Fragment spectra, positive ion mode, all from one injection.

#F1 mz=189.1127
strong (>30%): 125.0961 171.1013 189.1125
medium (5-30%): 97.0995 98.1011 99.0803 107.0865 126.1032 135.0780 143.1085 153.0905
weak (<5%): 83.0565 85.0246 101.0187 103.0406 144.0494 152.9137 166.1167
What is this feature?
Tentatively Azelaic acid, O=C(O)CCCCCCCC(=O)O (C9H16O4, [M+H]+). This scan alone may not settle the call. Eluted at 191 s.
Candidates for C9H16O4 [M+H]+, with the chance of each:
Azelaic acid, O=C(O)CCCCCCCC(=O)O (64%)
not listed (36%)
Peak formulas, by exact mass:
m/z 189.1125 C9H17O4+ precursor
m/z 171.1013 C9H15O3+ loss of H2O
m/z 153.0905 C9H13O2+ loss of 2 H2O
m/z 125.0961 C8H13O+ loss of CH2O2 + H2O
m/z 107.0865 C8H11+ loss of CH6O4
m/z 99.0803 C6H11O+ loss of C3H6O3

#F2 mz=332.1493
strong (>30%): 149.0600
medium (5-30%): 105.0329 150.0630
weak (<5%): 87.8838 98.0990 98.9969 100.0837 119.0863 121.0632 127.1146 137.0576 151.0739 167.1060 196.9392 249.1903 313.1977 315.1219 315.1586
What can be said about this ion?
Ion formula C18H22NO5+; adduct and structure open. This scan alone may not settle the call. Eluted at 193 s.
Peak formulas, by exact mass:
m/z 149.0600 C9H9O2+
m/z 105.0329 C7H5O+

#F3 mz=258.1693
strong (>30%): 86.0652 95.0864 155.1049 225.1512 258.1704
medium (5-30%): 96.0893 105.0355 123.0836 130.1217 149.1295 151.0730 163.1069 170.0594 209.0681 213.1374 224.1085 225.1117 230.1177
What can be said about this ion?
Best ion formula, uncertain: C13H24NO4+. This scan alone may not settle the call. Some main peaks are unassigned, so the spectrum may be mixed. Eluted at 213 s.

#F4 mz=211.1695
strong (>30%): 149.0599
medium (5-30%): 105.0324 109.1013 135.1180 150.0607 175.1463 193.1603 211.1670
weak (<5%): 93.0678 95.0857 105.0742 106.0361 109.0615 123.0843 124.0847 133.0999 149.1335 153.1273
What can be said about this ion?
Ion formula C13H23O2+; adduct and structure open. This scan alone may not settle the call. Some main peaks are unassigned, so the spectrum may be mixed. Eluted at 219 s.

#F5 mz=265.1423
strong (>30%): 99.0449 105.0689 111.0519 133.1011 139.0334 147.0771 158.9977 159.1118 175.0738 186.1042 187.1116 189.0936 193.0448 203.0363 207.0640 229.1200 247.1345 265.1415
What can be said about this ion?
Best ion formula, uncertain: C15H21O4+. This scan alone may not settle the call. Eluted at 127 s.

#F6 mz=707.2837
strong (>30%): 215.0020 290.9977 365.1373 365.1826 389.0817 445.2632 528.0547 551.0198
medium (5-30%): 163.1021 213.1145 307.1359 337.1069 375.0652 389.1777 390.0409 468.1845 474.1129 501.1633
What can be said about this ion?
Best ion formula, uncertain: C40H44NaO10+. This ion alone may not settle the call. Eluted at 114 s.

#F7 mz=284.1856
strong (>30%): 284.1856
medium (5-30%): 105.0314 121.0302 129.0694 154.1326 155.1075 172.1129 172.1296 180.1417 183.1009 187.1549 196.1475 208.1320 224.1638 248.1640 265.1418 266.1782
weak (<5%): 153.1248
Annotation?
Best ion formula, uncertain: C15H26NO4+. Eluted at 218 s.

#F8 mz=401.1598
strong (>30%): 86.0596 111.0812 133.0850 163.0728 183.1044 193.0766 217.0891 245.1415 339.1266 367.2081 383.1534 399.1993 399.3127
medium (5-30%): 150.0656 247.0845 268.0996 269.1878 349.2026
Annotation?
Best ion formula, uncertain: C22H25O7+. This scan alone may not settle the call. Some main peaks are unassigned, so the spectrum may be mixed. Eluted at 225 s.

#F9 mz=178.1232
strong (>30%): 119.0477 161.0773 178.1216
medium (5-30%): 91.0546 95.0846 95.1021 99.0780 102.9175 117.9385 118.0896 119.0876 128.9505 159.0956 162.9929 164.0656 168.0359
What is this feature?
Best ion formula, uncertain: C11H16NO+. Eluted at 113 s.

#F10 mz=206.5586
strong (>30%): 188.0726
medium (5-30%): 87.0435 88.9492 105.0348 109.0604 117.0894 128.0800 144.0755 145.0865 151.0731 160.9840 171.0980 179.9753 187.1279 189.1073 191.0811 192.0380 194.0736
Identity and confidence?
No annotation. Eluted at 70 s.

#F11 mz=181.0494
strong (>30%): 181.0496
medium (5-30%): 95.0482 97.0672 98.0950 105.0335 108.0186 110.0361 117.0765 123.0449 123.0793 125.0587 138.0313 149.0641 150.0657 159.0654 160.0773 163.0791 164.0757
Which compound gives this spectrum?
Best ion formula, uncertain: C9H9O4+. Eluted at 172 s.

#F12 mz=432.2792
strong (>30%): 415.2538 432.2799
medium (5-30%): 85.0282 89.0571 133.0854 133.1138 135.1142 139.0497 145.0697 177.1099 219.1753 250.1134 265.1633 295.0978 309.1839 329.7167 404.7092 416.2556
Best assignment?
Tentatively Nonaethylene glycol, OCCOCCOCCOCCOCCOCCOCCOCCOCCO (C18H38O10, [M+NH4]+). This scan alone may not settle the call. Eluted at 156 s.
Candidates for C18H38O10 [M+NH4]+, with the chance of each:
Nonaethylene glycol, OCCOCCOCCOCCOCCOCCOCCOCCOCCO (52%)
not listed (48%)
Peak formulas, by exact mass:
m/z 432.2799 C18H42NO10+ precursor
m/z 415.2538 C18H39O10+ loss of NH3
m/z 219.1753 C15H23O+
m/z 133.0854 C6H13O3+
m/z 85.0282 C4H5O2+

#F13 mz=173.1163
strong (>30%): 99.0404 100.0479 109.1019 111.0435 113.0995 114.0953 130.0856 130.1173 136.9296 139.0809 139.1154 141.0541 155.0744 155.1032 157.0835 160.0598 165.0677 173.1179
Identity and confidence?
Fragments with one fitting formula: 109.1019 C8H13+. Eluted at 74 s.

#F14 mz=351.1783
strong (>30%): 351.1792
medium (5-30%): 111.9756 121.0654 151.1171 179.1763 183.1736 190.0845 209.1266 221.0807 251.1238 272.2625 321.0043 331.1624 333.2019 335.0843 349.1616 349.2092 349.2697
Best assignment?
Best ion formula, uncertain: C17H28NaO6+. The call may need more than this one scan. Eluted at 196 s.

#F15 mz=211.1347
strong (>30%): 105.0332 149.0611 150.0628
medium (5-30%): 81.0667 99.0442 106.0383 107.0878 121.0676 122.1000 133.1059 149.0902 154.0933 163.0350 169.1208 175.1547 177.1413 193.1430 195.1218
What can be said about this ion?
Ion formula C12H19O3+; adduct and structure open. This scan alone may not settle the call. Eluted at 133 s.

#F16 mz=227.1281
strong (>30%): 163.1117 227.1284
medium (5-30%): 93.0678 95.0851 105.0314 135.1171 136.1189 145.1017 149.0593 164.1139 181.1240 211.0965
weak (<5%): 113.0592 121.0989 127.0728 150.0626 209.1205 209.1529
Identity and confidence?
Likely formula C12H18O4 ([M+H]+, ion C12H19O4+). Eluted at 223 s.
Peak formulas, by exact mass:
m/z 227.1284 C12H19O4+ precursor
m/z 211.0965 C11H15O4+ loss of CH4
m/z 163.1117 C11H15O+ loss of CH2O2 + H2O
m/z 149.0593 C9H9O2+ loss of C3H10O2
m/z 145.1017 C11H13+ loss of CH6O4
m/z 135.1171 C10H15+ loss of C2H4O4
m/z 113.0592 C6H9O2+
m/z 95.0851 C7H11+

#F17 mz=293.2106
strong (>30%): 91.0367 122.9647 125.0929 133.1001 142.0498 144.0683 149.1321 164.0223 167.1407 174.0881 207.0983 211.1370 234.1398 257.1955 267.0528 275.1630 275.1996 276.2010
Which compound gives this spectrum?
Ion formula C18H29O3+; adduct and structure open. This scan alone may not settle the call. Some main peaks are unassigned, so the spectrum may be mixed. Eluted at 210 s.

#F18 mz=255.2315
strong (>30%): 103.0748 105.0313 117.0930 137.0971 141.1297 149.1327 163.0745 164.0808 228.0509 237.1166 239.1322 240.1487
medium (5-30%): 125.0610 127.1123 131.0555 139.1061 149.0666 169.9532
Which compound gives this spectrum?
Best ion formula, uncertain: C16H31O2+. This scan alone may not settle the call. Some main peaks are unassigned, so the spectrum may be mixed. Eluted at 74 s.

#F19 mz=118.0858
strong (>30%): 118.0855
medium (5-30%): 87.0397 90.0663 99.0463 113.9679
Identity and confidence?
Ion formula C5H12NO2+; adduct and structure open. This scan alone may not settle the call. Eluted at 56 s.

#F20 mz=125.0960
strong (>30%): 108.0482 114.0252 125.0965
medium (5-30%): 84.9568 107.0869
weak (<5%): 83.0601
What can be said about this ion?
Best ion formula, uncertain: C8H13O+. Eluted at 95 s.

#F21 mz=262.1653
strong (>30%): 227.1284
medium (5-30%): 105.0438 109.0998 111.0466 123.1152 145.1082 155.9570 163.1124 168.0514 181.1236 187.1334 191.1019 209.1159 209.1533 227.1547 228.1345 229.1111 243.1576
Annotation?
Best ion formula, uncertain: C12H24NO5+. Eluted at 204 s.
Peak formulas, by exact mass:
m/z 227.1284 C12H19O4+ loss of H2O + NH3
m/z 209.1159 C12H17O3+ loss of 2 H2O + NH3
m/z 187.1334 C10H19O3+ loss of C2H5NO2
m/z 163.1124 C11H15O+ loss of CH9NO4

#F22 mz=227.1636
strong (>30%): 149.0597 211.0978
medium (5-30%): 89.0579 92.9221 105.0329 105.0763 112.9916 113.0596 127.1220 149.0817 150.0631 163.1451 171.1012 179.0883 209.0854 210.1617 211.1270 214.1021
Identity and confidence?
Best ion formula, uncertain: C13H23O3+. This scan alone may not settle the call. Some main peaks are unassigned, so the spectrum may be mixed. Eluted at 237 s.

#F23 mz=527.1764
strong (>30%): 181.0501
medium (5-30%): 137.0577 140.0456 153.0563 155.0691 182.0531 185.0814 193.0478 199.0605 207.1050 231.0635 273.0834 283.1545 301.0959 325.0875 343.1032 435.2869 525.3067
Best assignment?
Likely formula C24H30O13 ([M+H]+, ion C24H31O13+). Eluted at 203 s.
Candidates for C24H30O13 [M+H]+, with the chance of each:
COc1cc(C(=O)OCC2OC(Oc3cc(OC)c(OC)c(OC)c3)C(O)C(O)C2O)cc(OC)c1O (20%)
not listed (80%)
Peak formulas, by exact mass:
m/z 343.1032 C15H19O9+
m/z 283.1545 C15H23O5+
m/z 273.0834 C8H17O10+
m/z 199.0605 C9H11O5+
m/z 185.0814 C9H13O4+
m/z 181.0501 C9H9O4+

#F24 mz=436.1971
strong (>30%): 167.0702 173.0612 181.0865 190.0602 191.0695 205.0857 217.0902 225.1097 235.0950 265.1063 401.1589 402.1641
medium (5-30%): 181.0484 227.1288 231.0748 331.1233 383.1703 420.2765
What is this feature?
Best ion formula, uncertain: C22H30NO8+. Eluted at 223 s.
Peak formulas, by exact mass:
m/z 401.1589 C22H25O7+ loss of H2O + NH3
m/z 383.1703 C19H27O8+ loss of C3H3N
m/z 265.1063 C14H17O5+
m/z 235.0950 C13H15O4+
m/z 231.0748 C9H13NO6+•
m/z 227.1288 C12H19O4+
m/z 205.0857 C12H13O3+
m/z 191.0695 C11H11O3+
m/z 181.0865 C10H13O3+
m/z 181.0484 C9H9O4+
m/z 167.0702 C9H11O3+

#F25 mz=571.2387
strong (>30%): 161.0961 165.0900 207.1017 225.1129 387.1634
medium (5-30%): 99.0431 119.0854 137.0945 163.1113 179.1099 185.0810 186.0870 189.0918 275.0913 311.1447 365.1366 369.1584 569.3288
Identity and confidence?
Likely formula C27H38O13 ([M+H]+, ion C27H39O13+). Likely class: Saccharolipids. Eluted at 223 s.
Peak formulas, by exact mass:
m/z 387.1634 C18H27O9+
m/z 311.1447 C23H19O+
m/z 275.0913 C15H15O5+
m/z 225.1129 C12H17O4+
m/z 207.1017 C12H15O3+
m/z 189.0918 C12H13O2+
m/z 185.0810 C9H13O4+
m/z 165.0900 C10H13O2+
m/z 163.1113 C11H15O+
m/z 161.0961 C11H13O+
m/z 119.0854 C9H11+
m/z 99.0431 C5H7O2+

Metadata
Organism or sample type: Homo sapiens
MS platform: maXis
Study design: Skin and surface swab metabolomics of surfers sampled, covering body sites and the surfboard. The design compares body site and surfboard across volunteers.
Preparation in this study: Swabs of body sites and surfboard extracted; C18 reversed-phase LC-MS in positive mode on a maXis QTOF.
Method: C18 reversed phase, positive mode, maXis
Material: skin swab: Nose
Dataset: Surferbiome Ireland
Keywords: surfer, american gut
Repository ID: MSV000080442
